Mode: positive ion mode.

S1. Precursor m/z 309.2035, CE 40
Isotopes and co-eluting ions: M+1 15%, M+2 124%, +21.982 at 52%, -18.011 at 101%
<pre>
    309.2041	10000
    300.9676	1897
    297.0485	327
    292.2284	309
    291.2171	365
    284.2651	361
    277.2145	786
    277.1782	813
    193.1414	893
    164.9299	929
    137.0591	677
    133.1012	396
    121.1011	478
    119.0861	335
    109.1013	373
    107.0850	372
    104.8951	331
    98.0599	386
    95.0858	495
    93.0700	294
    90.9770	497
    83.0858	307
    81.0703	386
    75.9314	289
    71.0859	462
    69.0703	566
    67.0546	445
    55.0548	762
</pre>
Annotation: Ion formula probably C16H30NaO4+. This spectrum alone may not be enough to confirm it. tR 455 s.

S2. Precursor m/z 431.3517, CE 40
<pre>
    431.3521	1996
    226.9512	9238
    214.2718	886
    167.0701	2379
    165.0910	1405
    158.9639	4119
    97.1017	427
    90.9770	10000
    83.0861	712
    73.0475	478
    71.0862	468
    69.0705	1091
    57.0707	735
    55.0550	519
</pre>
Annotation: Low-mass fragments fit 83.0861 C6H11+, 69.0705 C5H9+, 57.0707 C4H9+, 55.0550 C4H7+. No formula scored well. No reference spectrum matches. The spectrum may be mixed. tR 457 s.

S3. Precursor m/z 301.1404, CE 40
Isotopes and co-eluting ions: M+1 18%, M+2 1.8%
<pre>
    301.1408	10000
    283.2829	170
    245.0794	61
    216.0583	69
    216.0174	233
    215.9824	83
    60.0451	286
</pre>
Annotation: Ion formula C16H22NaO4+; adduct and structure open. This ion alone may not settle the call. tR 456 s.

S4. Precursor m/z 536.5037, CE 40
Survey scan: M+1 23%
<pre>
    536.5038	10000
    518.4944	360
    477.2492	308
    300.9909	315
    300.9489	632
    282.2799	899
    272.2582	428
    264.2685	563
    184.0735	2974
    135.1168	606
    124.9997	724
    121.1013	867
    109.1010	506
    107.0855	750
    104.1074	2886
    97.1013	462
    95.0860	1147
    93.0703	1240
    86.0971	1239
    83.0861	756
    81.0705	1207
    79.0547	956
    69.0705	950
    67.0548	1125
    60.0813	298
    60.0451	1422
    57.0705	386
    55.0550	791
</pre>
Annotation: Losses from the precursor: H2O to 518.4944. Low-mass fragments fit 135.1168 C10H15+, 121.1013 C9H13+, 109.1010 C8H13+, 107.0855 C8H11+, 104.1074 C5H14NO+, 97.1013 C7H13+, 95.0860 C7H11+, 93.0703 C7H9+, 86.0971 C5H12N+, 83.0861 C6H11+, 81.0705 C6H9+, 79.0547 C6H7+, 69.0705 C5H9+, 67.0548 C5H7+, 60.0813 C3H10N+, 60.0451 C2H6NO+, 57.0705 C4H9+, 55.0550 C4H7+. Possible markers: 104.1074 (choline). No formula scored well. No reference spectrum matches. tR 458 s.

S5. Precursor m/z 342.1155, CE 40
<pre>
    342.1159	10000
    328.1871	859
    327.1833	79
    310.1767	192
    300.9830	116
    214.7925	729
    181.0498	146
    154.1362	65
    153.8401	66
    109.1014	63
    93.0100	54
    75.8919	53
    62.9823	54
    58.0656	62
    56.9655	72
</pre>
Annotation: Low-mass fragments fit 109.1014 C8H13+, 58.0656 C3H8N+. No formula scored well. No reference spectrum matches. The spectrum may be mixed. tR 458 s.

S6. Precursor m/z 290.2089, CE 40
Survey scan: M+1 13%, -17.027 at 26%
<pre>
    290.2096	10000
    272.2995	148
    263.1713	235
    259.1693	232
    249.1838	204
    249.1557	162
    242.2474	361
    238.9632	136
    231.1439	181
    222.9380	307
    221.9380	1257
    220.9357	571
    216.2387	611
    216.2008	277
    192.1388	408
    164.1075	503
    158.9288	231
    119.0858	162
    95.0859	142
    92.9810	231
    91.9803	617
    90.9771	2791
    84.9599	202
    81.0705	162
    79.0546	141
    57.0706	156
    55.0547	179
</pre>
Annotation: Low-mass fragments fit 95.0859 C7H11+, 81.0705 C6H9+, 79.0546 C6H7+, 57.0706 C4H9+, 55.0547 C4H7+. No formula scored well. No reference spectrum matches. tR 456 s.

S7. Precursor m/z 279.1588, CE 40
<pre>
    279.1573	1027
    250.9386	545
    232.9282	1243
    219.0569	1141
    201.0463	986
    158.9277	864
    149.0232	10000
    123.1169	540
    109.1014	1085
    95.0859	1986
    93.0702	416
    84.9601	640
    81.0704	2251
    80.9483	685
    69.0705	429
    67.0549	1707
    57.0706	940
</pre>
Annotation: Ion C16H23O4+, likely [M+H]+ of C16H22O4; structure open. Estimated probability 0.92. The spectrum may be mixed. tR 456 s.
Fragment ions: 57.0706: C4H9+; 67.0549: C5H7+; 69.0705: C5H9+; 81.0704: C6H9+ (C10H14O4 lost); 93.0702: C7H9+ (C9H14O4 lost); 95.0859: C7H11+ (C9H12O4 lost); 109.1014: C8H13+ (C8H10O4 lost); 123.1169: C9H15+ (C7H8O4 lost); 149.0232: C8H5O3+ (C8H18O lost); 279.1573: precursor
Structure candidates for C16H22O4 [M+H]+, most likely first: Dibutyl phthalate, CCCCOC(=O)c1ccccc1C(=O)OCCCC 0.30; Diisobutyl phthalate, CC(C)COC(=O)c1ccccc1C(=O)OCC(C)C 0.08; something else 0.62

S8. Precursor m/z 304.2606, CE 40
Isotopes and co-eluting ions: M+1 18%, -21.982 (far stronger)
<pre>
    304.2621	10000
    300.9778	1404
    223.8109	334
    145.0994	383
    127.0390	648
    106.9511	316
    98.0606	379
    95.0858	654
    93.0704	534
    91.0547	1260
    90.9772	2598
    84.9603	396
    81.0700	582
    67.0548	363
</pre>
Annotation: Ion formula C18H35NNaO+; adduct and structure open. This ion alone may not settle the call. tR 458 s.

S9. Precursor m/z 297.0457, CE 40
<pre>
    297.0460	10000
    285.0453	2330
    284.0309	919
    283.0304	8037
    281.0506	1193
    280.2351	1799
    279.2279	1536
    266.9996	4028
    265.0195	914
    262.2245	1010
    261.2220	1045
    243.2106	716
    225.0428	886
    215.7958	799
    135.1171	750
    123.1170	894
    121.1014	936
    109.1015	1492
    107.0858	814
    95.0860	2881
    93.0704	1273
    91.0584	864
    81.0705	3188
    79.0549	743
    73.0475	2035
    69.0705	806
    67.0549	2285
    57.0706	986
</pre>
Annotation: Formula candidates: C10H17O6S2+ (score 0.59, explains 74%); C13H14ClN2O2S+ (score 0.14, explains 70%). The first would be C10H16O6S2 as [M+H]+. Assuming C10H17O6S2+: main product ions: 283.0304 C9H15O6S2+, 266.9996 C8H11O6S2+, 265.0195 C9H13O5S2+, 225.0428 C7H13O6S+, 135.1171 C10H15+, 123.1170 C9H15+, 121.1014 C9H13+, 109.1015 C8H13+, 107.0858 C8H11+, 95.0860 C7H11+, 93.0704 C7H9+, 91.0584 C4H11S+, 81.0705 C6H9+, 79.0549 C6H7+, 69.0705 C5H9+, 67.0549 C5H7+, 57.0706 C4H9+. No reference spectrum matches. The spectrum may be mixed. tR 459 s.

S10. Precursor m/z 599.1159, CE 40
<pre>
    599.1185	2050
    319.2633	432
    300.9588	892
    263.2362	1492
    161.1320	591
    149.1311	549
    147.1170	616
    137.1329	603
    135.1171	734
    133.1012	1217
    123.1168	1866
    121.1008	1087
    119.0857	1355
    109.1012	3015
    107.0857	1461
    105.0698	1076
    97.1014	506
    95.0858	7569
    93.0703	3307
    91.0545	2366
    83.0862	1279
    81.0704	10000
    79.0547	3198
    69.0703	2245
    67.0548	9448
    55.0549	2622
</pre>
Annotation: Low-mass fragments fit 147.1170 C11H15+, 137.1329 C10H17+, 135.1171 C10H15+, 133.1012 C10H13+, 123.1168 C9H15+, 121.1008 C9H13+, 119.0857 C9H11+, 109.1012 C8H13+, 107.0857 C8H11+, 105.0698 C8H9+, 97.1014 C7H13+, 95.0858 C7H11+, 93.0703 C7H9+, 91.0545 C7H7+, 83.0862 C6H11+, 81.0704 C6H9+, 79.0547 C6H7+, 69.0703 C5H9+, 67.0548 C5H7+, 55.0549 C4H7+. Possible markers: 91.0545 (benzyl or tropylium). Formula candidates: C30H24NaO12+ (score 0.29, explains 96%). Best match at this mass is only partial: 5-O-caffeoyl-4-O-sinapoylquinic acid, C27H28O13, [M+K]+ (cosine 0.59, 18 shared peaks). The spectrum may be mixed. tR 457 s.

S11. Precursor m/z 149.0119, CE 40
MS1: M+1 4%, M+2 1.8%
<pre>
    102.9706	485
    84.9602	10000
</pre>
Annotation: Probably not a sample metabolite as such: calcium adduct ion, CaC3H9O4+. Estimated probability 0.96. tR 456 s.

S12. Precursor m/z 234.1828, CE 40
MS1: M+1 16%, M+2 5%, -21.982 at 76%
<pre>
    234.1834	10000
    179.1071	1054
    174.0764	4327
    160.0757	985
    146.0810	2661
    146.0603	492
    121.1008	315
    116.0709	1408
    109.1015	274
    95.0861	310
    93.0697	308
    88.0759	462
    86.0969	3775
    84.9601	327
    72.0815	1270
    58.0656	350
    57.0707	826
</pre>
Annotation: Ion formula C13H25NNaO+; adduct and structure open. This ion alone may not settle the call. tR 456 s.

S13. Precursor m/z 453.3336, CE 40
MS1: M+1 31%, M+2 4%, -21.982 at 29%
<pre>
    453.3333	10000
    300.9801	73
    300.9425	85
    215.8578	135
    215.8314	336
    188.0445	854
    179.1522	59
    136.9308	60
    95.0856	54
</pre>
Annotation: Ion formula probably C28H46NaO3+. Estimated probability 0.66. tR 459 s.
Fragment ions: 95.0856: C7H11+; 188.0445: C9H9NaO3+•; 453.3333: precursor

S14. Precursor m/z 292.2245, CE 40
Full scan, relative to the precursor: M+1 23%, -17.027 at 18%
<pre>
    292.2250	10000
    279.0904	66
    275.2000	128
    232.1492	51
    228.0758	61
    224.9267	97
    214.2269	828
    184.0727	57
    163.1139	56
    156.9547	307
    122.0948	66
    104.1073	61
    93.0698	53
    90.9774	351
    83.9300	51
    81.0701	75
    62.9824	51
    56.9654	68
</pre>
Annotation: Losses from the precursor: NH3 to 275.2000. Low-mass fragments fit 104.1073 C5H14NO+, 81.0701 C6H9+. No formula scored well. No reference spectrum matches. tR 458 s.

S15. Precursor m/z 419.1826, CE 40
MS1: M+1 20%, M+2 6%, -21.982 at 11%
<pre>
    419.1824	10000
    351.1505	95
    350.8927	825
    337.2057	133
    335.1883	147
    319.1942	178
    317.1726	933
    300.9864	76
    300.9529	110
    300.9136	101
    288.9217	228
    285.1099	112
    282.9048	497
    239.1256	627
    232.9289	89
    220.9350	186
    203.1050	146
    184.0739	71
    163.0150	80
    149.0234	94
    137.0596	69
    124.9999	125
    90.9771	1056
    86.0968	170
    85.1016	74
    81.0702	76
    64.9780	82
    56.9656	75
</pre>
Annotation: Low-mass fragments fit 86.0968 C5H12N+, 85.1016 C6H13+, 81.0702 C6H9+. No formula scored well. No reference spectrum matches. tR 456 s.

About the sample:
Species: Triticum aestivum
Instrument: Thermo Q Exactive HF-X Orbitrap
Extract: 80% methanol
Method: positive polarity, C18
Strain: Zhengmai 7698
Material: grain
Sample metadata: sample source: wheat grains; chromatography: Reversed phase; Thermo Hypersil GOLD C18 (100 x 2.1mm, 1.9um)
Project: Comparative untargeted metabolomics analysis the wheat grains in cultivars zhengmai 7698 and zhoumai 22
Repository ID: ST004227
